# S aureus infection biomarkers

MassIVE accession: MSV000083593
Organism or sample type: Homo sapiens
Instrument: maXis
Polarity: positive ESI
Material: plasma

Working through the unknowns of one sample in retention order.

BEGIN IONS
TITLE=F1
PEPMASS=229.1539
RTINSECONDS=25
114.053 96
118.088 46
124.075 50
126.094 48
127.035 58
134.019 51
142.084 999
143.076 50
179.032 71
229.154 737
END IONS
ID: Ion formula C11H21N2O3+; adduct and structure open. A better scan would help confirm this. Much of the strong signal is not assigned to this ion.

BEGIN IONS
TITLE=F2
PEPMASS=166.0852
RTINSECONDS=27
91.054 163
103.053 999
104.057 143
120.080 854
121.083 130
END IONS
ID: Tentatively Phenylalanine, NC(Cc1ccccc1)C(=O)O (C9H11NO2, [M+H]+). (p = 0.67).
Candidates for C9H11NO2 [M+H]+, with the chance of each: Phenylalanine, NC(Cc1ccccc1)C(=O)O: 67%; not listed: 33%
Assigned peaks: 91.054 C7H7+ (C2H5NO2 lost); 103.053 C8H7+ (CH5NO2 lost); 120.080 C8H10N+ (CH2O2 lost)

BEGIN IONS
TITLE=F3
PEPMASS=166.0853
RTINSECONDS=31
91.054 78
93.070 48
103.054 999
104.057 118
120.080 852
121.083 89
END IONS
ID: Tentatively Phenylalanine, NC(Cc1ccccc1)C(=O)O (C9H11NO2, [M+H]+). (p = 0.67).
Candidates for C9H11NO2 [M+H]+, with the chance of each: Phenylalanine, NC(Cc1ccccc1)C(=O)O: 67%; not listed: 33%
Assigned peaks: 91.054 C7H7+ (C2H5NO2 lost); 93.070 C7H9+ (C2H3NO2 lost); 103.054 C8H7+ (CH5NO2 lost); 120.080 C8H10N+ (CH2O2 lost)

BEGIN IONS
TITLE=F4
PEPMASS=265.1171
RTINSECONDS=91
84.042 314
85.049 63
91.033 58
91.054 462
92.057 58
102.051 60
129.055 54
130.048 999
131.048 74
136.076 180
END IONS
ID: [M+H]+ of C13H16N2O4; a weak lead is Phenylacetylglutamine, NC(=O)CCC(NC(=O)Cc1ccccc1)C(=O)O or something close to it. A better scan would help confirm this. (p = 0.69).
Candidates for C13H16N2O4 [M+H]+, with the chance of each: Phenylacetylglutamine, NC(=O)CCC(NC(=O)Cc1ccccc1)C(=O)O: 19%; not listed: 81%
Assigned peaks: 91.054 C7H7+ (C6H10N2O4 lost); 130.048 C5H8NO3+ (C8H9NO lost); 131.048 C9H7O+ (C4H10N2O3 lost); 136.076 C8H10NO+ (C5H7NO3 lost)

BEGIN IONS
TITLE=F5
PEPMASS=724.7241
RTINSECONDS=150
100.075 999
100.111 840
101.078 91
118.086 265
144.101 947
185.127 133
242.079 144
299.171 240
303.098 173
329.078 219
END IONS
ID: By mass alone: 144.101 C7H14NO2+, 118.086 C5H12NO2+, 100.111 C6H14N+. No confident formula. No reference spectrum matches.

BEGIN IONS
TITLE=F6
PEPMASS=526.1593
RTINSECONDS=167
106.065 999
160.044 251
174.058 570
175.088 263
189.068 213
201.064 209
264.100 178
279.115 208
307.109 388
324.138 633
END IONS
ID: By mass alone: 106.065 C7H8N+. No confident formula. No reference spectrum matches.

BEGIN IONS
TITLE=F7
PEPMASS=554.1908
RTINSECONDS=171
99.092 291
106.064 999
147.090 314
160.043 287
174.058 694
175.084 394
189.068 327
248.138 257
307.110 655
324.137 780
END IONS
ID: By mass alone: 106.064 C7H8N+, 99.092 C5H11N2+. No confident formula. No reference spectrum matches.

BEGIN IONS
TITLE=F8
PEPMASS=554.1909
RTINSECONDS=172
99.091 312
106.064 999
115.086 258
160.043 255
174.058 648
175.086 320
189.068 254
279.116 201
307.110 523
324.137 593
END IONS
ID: By mass alone: 115.086 C5H11N2O+, 106.064 C7H8N+, 99.091 C5H11N2+. No confident formula. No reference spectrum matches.

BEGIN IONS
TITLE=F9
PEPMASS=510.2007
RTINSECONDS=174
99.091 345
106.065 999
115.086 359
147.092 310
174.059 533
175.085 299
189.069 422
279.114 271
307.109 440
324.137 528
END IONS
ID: Likely calcium adduct ion: CaC18H38N4O8S+. (p = 0.54)

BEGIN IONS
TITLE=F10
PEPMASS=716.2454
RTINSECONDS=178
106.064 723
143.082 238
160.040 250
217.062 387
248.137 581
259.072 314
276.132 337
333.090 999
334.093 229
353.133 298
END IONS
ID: By mass alone: 106.064 C7H8N+. No confident formula. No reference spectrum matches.

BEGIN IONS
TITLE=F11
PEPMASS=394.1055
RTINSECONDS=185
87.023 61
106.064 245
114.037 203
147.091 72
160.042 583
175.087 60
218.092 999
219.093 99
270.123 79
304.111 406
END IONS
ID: Ion C17H20N3O6S+, likely [M+H]+ of C17H19N3O6S; structure open. Class: Carboxylic acids and derivatives. (p = 0.88).
Assigned peaks: 106.064 C7H8N+; 114.037 C5H8NS+; 147.091 C9H11N2+; 160.042 C6H10NO2S+; 218.092 C11H12N3O2+ (C6H8O4S lost); 270.123 C15H16N3O2+ (C2H4O4S lost); 304.111 C15H18N3O2S+ (C2H2O4 lost)

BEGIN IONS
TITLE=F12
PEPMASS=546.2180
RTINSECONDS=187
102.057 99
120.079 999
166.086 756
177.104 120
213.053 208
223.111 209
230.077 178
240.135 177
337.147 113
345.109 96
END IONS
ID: By mass alone: 166.086 C9H12NO2+, 120.079 C8H10N+. No confident formula. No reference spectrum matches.

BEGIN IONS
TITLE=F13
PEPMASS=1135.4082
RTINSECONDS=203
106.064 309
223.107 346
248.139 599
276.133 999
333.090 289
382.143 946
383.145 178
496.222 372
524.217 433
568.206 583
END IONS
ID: Best ion formula, uncertain: C48H67N10O18S2+. (p = 0.65).
Assigned peaks: 106.064 C7H8N+

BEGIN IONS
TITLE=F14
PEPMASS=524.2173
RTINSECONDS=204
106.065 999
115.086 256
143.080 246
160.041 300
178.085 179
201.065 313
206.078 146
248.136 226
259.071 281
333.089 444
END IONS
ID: Best ion formula, uncertain: C23H34N5O7S+. (p = 0.65).
Assigned peaks: 106.065 C7H8N+; 115.086 C5H11N2O+; 143.080 C6H11N2O2+; 160.041 C6H10NO2S+; 178.085 C10H12NO2+; 201.065 C11H9N2O2+; 206.078 C9H10N4O2+•; 248.136 C13H18N3O2+; 333.089 C16H17N2O4S+ (C7H17N3O3 lost)

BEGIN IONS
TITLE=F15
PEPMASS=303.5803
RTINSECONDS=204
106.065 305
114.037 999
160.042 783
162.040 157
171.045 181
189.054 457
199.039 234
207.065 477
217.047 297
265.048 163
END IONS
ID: No confident formula. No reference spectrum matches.

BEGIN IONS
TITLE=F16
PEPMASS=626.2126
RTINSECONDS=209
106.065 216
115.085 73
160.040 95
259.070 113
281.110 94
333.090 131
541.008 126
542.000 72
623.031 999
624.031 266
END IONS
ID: By mass alone: 106.065 C7H8N+. No confident formula. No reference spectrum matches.

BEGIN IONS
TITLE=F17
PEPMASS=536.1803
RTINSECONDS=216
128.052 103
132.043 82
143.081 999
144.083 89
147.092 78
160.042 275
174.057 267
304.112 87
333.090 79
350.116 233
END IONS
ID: [M+H]+ of C23H29N5O8S; a weak lead is CCN1CCN(C(=O)NC(C(=O)NC(C(=O)O)C2NC(C(=O)O)C(C)(C)S2)c2ccccc2)C(=O)C1=O or something close to it. Class: Carboxylic acids and derivatives. (p = 0.69).
Candidates for C23H29N5O8S [M+H]+, with the chance of each: CCN1CCN(C(=O)NC(C(=O)NC(C(=O)O)C2NC(C(=O)O)C(C)(C)S2)c2ccccc2)C(=O)C1=O: 69%; not listed: 31%
Assigned peaks: 128.052 C6H10NS+; 132.043 C8H6NO+; 143.081 C6H11N2O2+; 160.042 C6H10NO2S+; 174.057 C7H12NO2S+

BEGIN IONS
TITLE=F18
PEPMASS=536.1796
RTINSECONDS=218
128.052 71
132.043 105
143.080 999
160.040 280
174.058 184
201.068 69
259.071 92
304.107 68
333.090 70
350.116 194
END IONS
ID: [M+H]+ of C23H29N5O8S; a weak lead is CCN1CCN(C(=O)NC(C(=O)NC(C(=O)O)C2NC(C(=O)O)C(C)(C)S2)c2ccccc2)C(=O)C1=O or something close to it. Class: Carboxylic acids and derivatives. (p = 0.69).
Candidates for C23H29N5O8S [M+H]+, with the chance of each: CCN1CCN(C(=O)NC(C(=O)NC(C(=O)O)C2NC(C(=O)O)C(C)(C)S2)c2ccccc2)C(=O)C1=O: 69%; not listed: 31%
Assigned peaks: 128.052 C6H10NS+; 132.043 C8H6NO+; 143.080 C6H11N2O2+

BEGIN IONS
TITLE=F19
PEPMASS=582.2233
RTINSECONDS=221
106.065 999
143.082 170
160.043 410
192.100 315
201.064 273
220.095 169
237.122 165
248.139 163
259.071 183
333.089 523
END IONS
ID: Ion C25H36N5O9S+, likely [M+H]+ of C25H35N5O9S; structure open. (p = 0.75).
Candidates for C25H35N5O9S [M+H]+, with the chance of each: CCOC(=O)C(NC(=O)C(NC(=O)NCCN(CC)C(=O)C(=O)O)c1ccccc1)C1NC(C(=O)O)C(C)(C)S1 (in silico): 15%; not listed: 85%
Assigned peaks: 106.065 C7H8N+; 160.043 C6H10NO2S+; 192.100 C11H14NO2+; 220.095 C12H14NO3+; 237.122 C12H17N2O3+

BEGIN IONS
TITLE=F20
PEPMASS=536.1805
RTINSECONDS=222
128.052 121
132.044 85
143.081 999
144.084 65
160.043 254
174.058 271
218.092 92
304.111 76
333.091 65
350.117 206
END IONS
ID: [M+H]+ of C23H29N5O8S; a weak lead is CCN1CCN(C(=O)NC(C(=O)NC(C(=O)O)C2NC(C(=O)O)C(C)(C)S2)c2ccccc2)C(=O)C1=O or something close to it. Class: Carboxylic acids and derivatives. (p = 0.69).
Candidates for C23H29N5O8S [M+H]+, with the chance of each: CCN1CCN(C(=O)NC(C(=O)NC(C(=O)O)C2NC(C(=O)O)C(C)(C)S2)c2ccccc2)C(=O)C1=O: 69%; not listed: 31%
Assigned peaks: 128.052 C6H10NS+; 132.044 C8H6NO+; 143.081 C6H11N2O2+

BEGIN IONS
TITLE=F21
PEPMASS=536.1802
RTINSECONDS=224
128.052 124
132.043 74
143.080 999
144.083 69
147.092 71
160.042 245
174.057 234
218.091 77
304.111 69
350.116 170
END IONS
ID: [M+H]+ of C23H29N5O8S; a weak lead is CCN1CCN(C(=O)NC(C(=O)NC(C(=O)O)C2NC(C(=O)O)C(C)(C)S2)c2ccccc2)C(=O)C1=O or something close to it. Class: Carboxylic acids and derivatives. (p = 0.69).
Candidates for C23H29N5O8S [M+H]+, with the chance of each: CCN1CCN(C(=O)NC(C(=O)NC(C(=O)O)C2NC(C(=O)O)C(C)(C)S2)c2ccccc2)C(=O)C1=O: 69%; not listed: 31%
Assigned peaks: 128.052 C6H10NS+; 132.043 C8H6NO+; 143.080 C6H11N2O2+; 160.042 C6H10NO2S+; 174.057 C7H12NO2S+; 218.091 C11H12N3O2+

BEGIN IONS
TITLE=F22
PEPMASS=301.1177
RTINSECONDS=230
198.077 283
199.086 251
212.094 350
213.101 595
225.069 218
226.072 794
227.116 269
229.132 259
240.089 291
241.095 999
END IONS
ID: Ion C16H17N2O4+, likely [M+H]+ of C16H16N2O4; structure open. (p = 0.74).
Assigned peaks: 198.077 C12H10N2O+•; 213.101 C13H13N2O+ (C3H4O3 lost); 226.072 C13H10N2O2+•; 227.116 C14H15N2O+ (C2H2O3 lost); 229.132 C14H17N2O+ (C2O3 lost); 241.095 C14H13N2O2+ (C2H4O2 lost)

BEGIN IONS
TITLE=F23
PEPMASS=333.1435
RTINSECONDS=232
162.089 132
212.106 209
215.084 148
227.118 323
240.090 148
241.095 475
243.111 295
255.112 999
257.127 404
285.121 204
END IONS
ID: Best ion formula, uncertain: C17H21N2O5+. Another ion of the same compound would help confirm this. (p = 0.56).
Assigned peaks: 162.089 C10H12NO+ (C7H9NO4 lost); 212.106 C14H14NO+ (C3H7NO4 lost); 241.095 C14H13N2O2+ (C3H8O3 lost); 243.111 C14H15N2O2+ (C3H6O3 lost); 255.112 C15H15N2O2+ (C2H6O3 lost); 257.127 C15H17N2O2+ (C2H4O3 lost); 285.121 C16H17N2O3+ (CH4O2 lost)

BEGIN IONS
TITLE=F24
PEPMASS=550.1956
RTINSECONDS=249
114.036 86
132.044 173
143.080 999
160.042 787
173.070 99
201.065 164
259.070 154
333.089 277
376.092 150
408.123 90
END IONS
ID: [M+H]+ of C24H31N5O8S; a weak lead is CCN1CCN(C(=O)NC(C(=O)NC(C(=O)OC)C2NC(C(=O)O)C(C)(C)S2)c2ccccc2)C(=O)C1=O or something close to it. Class: Carboxylic acids and derivatives. (p = 0.64).
Candidates for C24H31N5O8S [M+H]+, with the chance of each: CCN1CCN(C(=O)NC(C(=O)NC(C(=O)OC)C2NC(C(=O)O)C(C)(C)S2)c2ccccc2)C(=O)C1=O: 64%; not listed: 36%
Assigned peaks: 114.036 C5H8NS+; 132.044 C8H6NO+; 143.080 C6H11N2O2+; 160.042 C6H10NO2S+; 173.070 C10H9N2O+; 201.065 C11H9N2O2+; 333.089 C16H17N2O4S+; 376.092 C17H18N3O5S+ (C7H14N2O3 lost)

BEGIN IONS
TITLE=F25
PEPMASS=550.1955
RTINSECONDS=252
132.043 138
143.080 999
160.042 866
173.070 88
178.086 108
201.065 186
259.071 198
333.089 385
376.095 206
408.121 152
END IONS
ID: [M+H]+ of C24H31N5O8S; a weak lead is CCN1CCN(C(=O)NC(C(=O)NC(C(=O)OC)C2NC(C(=O)O)C(C)(C)S2)c2ccccc2)C(=O)C1=O or something close to it. (p = 0.64).
Candidates for C24H31N5O8S [M+H]+, with the chance of each: CCN1CCN(C(=O)NC(C(=O)NC(C(=O)OC)C2NC(C(=O)O)C(C)(C)S2)c2ccccc2)C(=O)C1=O: 64%; not listed: 36%
Assigned peaks: 132.043 C8H6NO+; 143.080 C6H11N2O2+; 160.042 C6H10NO2S+; 173.070 C10H9N2O+; 178.086 C10H12NO2+; 259.071 C13H11N2O4+; 333.089 C16H17N2O4S+; 376.095 C17H18N3O5S+ (C7H14N2O3 lost); 408.121 C18H22N3O6S+ (C6H10N2O2 lost)

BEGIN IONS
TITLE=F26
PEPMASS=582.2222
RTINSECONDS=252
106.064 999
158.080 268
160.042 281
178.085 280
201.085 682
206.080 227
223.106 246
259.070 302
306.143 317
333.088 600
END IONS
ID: Best ion formula, uncertain: C25H36N5O9S+. (p = 0.69).
Assigned peaks: 106.064 C7H8N+; 158.080 C7H12NO3+; 160.042 C6H10NO2S+; 178.085 C10H12NO2+; 201.085 C8H13N2O4+; 206.080 C11H12NO3+; 223.106 C11H15N2O3+; 306.143 C15H20N3O4+; 333.088 C16H17N2O4S+

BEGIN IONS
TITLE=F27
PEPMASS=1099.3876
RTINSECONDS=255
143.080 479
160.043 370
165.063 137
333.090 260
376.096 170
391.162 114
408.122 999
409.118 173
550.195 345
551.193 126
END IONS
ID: Best ion formula, uncertain: C48H63N10O16S2+. A better scan would help confirm this. (p = 0.72).
Candidates for C24H31N5O8S [2M+H]+, with the chance of each: CCN1CCN(C(=O)NC(C(=O)NC(C(=O)OC)C2NC(C(=O)O)C(C)(C)S2)c2ccccc2)C(=O)C1=O: 30%; not listed: 70%
Assigned peaks: 143.080 C6H11N2O2+

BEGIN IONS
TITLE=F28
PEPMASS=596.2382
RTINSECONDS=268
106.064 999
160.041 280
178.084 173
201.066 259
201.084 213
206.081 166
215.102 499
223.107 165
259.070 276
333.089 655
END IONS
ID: By mass alone: 106.064 C7H8N+. No confident formula. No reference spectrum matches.

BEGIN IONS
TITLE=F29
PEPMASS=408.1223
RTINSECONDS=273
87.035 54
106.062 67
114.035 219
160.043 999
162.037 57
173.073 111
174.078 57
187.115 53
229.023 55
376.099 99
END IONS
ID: Ion formula C18H22N3O6S+; adduct and structure open. A better scan would help confirm this.

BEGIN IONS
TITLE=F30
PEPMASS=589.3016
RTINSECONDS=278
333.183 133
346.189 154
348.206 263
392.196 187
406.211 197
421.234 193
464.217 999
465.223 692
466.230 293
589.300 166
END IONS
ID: Ion C33H41N4O6+, likely [M+H]+ of C33H40N4O6; structure open. Class: Tetrapyrroles and derivatives. (p = 0.86).
Candidates for C33H40N4O6 [M+H]+, with the chance of each: CC=C1C(=CC2=NC(=Cc3[nH]c(CC4NC(=O)C(CC)=C4C)c(C)c3CCC(=O)O)C(CCC(=O)O)=C2C)NC(=O)C1C (in silico): 13%; not listed: 87%
Assigned peaks: 333.183 C23H25O2+; 346.189 C22H24N3O+; 465.223 C28H33O6+ (C5H8N4 lost); 466.230 C26H32N3O5+ (C7H9NO lost); 589.300 C33H41N4O6+ precursor

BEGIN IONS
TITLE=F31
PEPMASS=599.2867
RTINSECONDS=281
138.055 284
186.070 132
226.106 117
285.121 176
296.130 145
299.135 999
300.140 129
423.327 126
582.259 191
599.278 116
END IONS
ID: [M+H]+ of C34H38N4O6; a weak lead is C=CC1=C(C)C(=Cc2[nH]c(Cc3[nH]c(C=C4NC(=O)C(C)=C4C=C)c(C)c3CCC(=O)O)c(CCC(=O)OC)c2C)NC1=O or something close to it. Class: Tetrapyrroles and derivatives. A better scan would help confirm this. (p = 0.50).
Assigned peaks: 186.070 C3H12N3O6+; 226.106 C11H16NO4+; 285.121 C16H17N2O3+; 296.130 C21H16N2+•; 299.135 C14H21NO6+•; 582.259 C34H36N3O6+ (NH3 lost); 599.278 C34H39N4O6+ precursor

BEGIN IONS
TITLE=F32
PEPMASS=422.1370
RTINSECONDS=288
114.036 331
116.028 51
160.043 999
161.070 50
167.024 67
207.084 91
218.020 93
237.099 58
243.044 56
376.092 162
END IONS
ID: Ion C19H24N3O6S+, likely [M+H]+ of C19H23N3O6S; structure open.

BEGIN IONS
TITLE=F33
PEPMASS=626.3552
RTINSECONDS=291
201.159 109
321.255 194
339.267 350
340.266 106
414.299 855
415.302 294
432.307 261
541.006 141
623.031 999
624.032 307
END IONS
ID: Ion C32H52NO11+, likely [M+H]+ of C32H51NO11; structure open. (p = 0.93).
Candidates for C32H51NO11 [M+H]+, with the chance of each: Glycochenodeoxycholic acid 3-glucuronide, CC(CCC(=O)NCC(=O)O)C1CCC2C3C(O)CC4CC(OC5OC(C(=O)O)C(O)C(O)C5O)CCC4(C)C3CCC12C: 23%; CC(CCC(=O)NCC(=O)O)C1CCC2C3CCC4CC(OC5OC(C(=O)O)C(O)C(O)C5O)CCC4(C)C3CC(O)C12C (in silico): 13%; not listed: 64%
Assigned peaks: 321.255 C24H33+; 339.267 C24H35O+; 414.299 C26H40NO3+; 432.307 C26H42NO4+ (C6H10O7 lost)

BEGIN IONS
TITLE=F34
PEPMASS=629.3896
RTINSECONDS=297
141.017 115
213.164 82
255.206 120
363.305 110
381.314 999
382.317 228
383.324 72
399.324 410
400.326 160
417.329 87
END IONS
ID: Ion formula C33H57O11+; adduct and structure open. A better scan would help confirm this. Much of the strong signal is not assigned to this ion.
